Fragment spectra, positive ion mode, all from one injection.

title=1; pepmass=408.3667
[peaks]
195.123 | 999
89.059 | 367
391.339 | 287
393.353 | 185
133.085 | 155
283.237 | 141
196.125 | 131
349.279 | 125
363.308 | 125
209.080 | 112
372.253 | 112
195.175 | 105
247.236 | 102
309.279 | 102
Tentative composition C22H50NO5+. A better scan would help confirm this. It comes off at 455 s.

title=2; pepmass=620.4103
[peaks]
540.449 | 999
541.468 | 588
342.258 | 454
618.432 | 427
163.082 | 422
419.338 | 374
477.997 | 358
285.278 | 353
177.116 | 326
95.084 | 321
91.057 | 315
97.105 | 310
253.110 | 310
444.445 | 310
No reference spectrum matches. No confident formula. It comes off at 433 s.

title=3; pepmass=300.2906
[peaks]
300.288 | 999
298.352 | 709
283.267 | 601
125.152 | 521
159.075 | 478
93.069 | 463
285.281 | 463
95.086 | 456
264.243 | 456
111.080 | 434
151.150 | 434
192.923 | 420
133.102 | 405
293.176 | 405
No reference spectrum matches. No confident formula. By mass alone: 95.086 C7H11+, 93.069 C7H9+. It comes off at 421 s.

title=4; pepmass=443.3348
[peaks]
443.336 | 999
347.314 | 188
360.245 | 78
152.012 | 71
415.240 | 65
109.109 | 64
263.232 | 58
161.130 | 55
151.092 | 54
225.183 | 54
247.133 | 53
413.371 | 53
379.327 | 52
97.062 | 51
Tentative composition C23H48NaO6+. This ion alone may not settle the call. It comes off at 424 s.

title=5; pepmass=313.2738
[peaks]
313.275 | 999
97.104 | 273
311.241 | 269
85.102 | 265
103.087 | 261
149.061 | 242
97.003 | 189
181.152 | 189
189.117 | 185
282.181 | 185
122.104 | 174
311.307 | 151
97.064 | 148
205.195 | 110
Tentative composition C19H37O3+. A better scan would help confirm this. It comes off at 449 s.

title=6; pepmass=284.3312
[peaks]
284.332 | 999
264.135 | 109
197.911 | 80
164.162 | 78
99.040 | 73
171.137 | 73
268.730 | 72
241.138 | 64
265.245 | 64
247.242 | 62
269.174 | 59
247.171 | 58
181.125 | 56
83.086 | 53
Tentative composition C19H42N+. A better scan would help confirm this. It comes off at 426 s.

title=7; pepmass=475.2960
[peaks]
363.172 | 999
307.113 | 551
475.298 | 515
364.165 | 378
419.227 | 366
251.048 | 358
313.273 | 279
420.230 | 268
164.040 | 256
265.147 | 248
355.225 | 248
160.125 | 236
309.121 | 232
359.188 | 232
Tentative composition C28H44O4P+. A better scan would help confirm this. Much of the strong signal is not assigned to this ion. It comes off at 462 s.

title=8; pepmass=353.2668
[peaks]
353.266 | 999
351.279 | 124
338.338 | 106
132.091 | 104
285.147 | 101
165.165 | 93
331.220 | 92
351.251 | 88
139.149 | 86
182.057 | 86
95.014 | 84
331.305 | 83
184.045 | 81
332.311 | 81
Tentative composition C19H38NaO4+. This ion alone may not settle the call. It comes off at 447 s.

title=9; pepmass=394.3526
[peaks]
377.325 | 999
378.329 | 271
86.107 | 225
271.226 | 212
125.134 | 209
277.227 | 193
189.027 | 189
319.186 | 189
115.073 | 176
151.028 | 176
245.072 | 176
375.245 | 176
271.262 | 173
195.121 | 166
Tentative composition C21H48NO5+. A better scan would help confirm this. Much of the strong signal is not assigned to this ion. It comes off at 418 s.

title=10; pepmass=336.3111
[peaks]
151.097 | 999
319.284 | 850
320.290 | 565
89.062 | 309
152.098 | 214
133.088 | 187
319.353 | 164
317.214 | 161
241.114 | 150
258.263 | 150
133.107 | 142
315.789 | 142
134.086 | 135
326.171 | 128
[M+NH4]+ of C18H38O4; a weak lead is Triethylene Glycol Monododecyl Ether, CCCCCCCCCCCCOCCOCCOCCO or something close to it. It comes off at 415 s.

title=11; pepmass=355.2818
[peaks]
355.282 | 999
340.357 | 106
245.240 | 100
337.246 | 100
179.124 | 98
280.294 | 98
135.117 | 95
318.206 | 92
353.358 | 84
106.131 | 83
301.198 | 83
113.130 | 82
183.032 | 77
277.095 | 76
Tentative composition C19H40NaO4+. This ion alone may not settle the call. It comes off at 431 s.

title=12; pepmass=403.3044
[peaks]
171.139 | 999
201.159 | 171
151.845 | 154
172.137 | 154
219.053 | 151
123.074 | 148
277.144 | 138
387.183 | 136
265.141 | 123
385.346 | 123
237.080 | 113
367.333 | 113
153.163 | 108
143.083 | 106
Tentative composition C22H43O6+. A better scan would help confirm this. Much of the strong signal is not assigned to this ion. It comes off at 462 s.

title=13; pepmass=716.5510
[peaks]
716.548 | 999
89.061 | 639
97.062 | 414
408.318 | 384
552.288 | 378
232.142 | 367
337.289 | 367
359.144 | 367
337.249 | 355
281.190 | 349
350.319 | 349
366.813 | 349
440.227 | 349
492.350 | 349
Tentative composition C36H78NO12+. A better scan would help confirm this. It comes off at 451 s.

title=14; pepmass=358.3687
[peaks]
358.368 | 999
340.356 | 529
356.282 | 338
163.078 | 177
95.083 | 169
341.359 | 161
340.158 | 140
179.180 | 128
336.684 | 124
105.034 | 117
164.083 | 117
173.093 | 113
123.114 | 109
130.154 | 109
Ion formula C22H48NO2+; adduct and structure open. It comes off at 424 s.

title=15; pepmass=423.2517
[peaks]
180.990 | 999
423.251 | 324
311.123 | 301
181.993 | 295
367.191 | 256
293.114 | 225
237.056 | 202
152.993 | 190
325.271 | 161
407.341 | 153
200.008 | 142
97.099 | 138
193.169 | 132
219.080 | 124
Ion formula C20H40O7P+; adduct and structure open. A better scan would help confirm this. It comes off at 419 s.

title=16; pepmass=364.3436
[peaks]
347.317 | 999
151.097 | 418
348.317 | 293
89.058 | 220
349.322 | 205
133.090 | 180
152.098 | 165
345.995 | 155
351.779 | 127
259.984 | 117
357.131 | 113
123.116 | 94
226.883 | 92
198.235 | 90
Tentative composition C20H46NO4+. A better scan would help confirm this. It comes off at 459 s.

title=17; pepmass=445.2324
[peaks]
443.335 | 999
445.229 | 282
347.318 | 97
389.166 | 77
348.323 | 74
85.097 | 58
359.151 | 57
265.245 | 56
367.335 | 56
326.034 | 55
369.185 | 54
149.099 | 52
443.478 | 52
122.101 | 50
Tentative composition C20H39NaO7P+. A better scan would help confirm this. Much of the strong signal is not assigned to this ion. It comes off at 422 s.

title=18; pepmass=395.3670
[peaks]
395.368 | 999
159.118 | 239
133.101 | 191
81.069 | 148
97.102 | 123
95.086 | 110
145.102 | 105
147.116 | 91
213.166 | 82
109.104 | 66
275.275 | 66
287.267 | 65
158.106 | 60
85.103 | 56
Tentative composition C29H47+. It comes off at 445 s.

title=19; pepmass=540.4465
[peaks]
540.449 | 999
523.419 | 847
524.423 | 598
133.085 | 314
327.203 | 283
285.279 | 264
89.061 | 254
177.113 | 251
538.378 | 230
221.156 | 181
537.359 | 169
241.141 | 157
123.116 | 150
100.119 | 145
Tentative composition C28H62NO8+. A better scan would help confirm this. It comes off at 454 s.

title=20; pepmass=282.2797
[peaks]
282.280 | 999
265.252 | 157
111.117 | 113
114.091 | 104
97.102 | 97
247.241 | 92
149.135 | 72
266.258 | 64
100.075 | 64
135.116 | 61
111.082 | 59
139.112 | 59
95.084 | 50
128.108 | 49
Tentatively the lipid FA 18:1 amide (C18H35NO, [M+H]+). It comes off at 448 s.

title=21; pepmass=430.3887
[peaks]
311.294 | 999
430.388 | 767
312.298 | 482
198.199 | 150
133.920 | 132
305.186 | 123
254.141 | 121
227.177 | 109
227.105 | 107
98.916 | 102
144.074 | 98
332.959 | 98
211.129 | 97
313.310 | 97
Tentative composition C25H52NO4+. A better scan would help confirm this. It comes off at 420 s.

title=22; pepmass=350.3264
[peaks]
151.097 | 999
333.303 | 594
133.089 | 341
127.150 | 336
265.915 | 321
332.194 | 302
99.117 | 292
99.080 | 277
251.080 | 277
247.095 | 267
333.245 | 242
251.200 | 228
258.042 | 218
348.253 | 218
Ion C19H44NO4+, likely [M+NH4]+ of C19H40O4; structure open. It comes off at 430 s.

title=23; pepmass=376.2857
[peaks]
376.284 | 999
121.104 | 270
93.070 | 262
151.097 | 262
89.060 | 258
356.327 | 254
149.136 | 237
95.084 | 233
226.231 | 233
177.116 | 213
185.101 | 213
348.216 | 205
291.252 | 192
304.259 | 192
Tentative composition C23H38NO3+. It comes off at 423 s.

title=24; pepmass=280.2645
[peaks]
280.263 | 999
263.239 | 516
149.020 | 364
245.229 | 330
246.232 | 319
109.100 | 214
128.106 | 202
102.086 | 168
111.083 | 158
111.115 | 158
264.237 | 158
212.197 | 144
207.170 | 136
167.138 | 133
Tentative composition C18H34NO+. A better scan would help confirm this. It comes off at 422 s.

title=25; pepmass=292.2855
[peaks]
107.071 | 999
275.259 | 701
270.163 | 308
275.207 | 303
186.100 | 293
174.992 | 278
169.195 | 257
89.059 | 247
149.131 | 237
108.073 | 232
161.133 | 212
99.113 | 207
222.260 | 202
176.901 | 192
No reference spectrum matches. No confident formula. Mass differences fit NH3 to 275.259. By mass alone: 89.059 C4H9O2+. Commonly read as 89.059 (polyethylene glycol unit), though other structures fit. It comes off at 417 s.

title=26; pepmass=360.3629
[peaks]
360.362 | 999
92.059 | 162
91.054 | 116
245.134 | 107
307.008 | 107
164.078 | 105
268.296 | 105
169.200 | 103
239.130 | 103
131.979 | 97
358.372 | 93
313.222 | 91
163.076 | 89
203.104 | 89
Tentative composition C25H46N+. It comes off at 433 s.

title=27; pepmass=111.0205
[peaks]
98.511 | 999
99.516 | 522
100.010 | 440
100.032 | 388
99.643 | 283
Tentative composition C2H8O3P+. A better scan would help confirm this. Much of the strong signal is not assigned to this ion. It comes off at 457 s.

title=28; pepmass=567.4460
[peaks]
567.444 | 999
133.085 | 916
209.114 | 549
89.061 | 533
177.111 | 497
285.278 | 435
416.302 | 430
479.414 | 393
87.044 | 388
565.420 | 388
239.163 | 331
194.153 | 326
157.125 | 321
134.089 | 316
Tentative composition C30H63O9+. A better scan would help confirm this. It comes off at 454 s.

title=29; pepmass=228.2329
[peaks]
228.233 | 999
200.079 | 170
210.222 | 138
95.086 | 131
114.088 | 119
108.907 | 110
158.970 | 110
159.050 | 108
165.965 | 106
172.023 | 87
Tentative composition C14H30NO+. It comes off at 451 s.

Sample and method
Organism or sample type: Homo sapiens
MS platform: maXis
Study design: Skin swabs from a single volunteer were collected at psoriasis lesions and at nearby healthy skin to compare skin metabolites. The design is a pilot observational comparison of lesional versus healthy skin, with blanks and empty swabs.
Sample: extract: ethanol-water (1:1); method: C18 reverse phase, ESI positive, maXis; material: skin swab; clinical group: healthy
Title: Metabolites of psoriasis vs healthy skin Pilot study
